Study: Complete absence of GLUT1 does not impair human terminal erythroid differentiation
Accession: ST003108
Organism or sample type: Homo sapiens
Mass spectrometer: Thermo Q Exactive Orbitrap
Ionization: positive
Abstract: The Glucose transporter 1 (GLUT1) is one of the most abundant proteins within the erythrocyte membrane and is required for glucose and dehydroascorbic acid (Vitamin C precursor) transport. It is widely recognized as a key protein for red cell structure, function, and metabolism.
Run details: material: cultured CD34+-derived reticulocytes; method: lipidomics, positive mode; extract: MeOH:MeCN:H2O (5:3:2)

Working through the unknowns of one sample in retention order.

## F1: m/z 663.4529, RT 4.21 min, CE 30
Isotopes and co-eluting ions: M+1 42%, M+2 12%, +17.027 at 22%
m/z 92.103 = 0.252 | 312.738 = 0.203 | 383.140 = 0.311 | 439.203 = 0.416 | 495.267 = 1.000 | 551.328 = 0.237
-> Tentative formulas, best first: C42H64O4P+ 0.50. If right, neutral C42H63O4P, [M+H]+. Under C42H64O4P+: fragment formulas: 551.328 C34H48O4P+, 495.267 C30H40O4P+, 439.203 C26H32O4P+, 383.140 C22H24O4P+. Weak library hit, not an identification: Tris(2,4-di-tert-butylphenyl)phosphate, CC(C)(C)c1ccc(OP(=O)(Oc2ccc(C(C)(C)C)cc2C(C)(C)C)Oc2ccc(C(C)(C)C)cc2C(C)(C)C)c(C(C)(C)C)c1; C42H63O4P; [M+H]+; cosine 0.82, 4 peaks.

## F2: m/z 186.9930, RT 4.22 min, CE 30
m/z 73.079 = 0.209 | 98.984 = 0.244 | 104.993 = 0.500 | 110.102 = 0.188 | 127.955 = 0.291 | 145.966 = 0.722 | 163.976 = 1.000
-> Likely inorganic or metal-containing ion. The spectrum may be mixed.

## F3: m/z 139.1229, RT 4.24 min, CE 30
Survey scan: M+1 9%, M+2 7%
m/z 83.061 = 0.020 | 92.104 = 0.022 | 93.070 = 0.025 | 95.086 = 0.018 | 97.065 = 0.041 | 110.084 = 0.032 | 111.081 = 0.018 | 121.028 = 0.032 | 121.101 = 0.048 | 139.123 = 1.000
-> Likely formula C8H14N2 ([M+H]+, ion C8H15N2+).
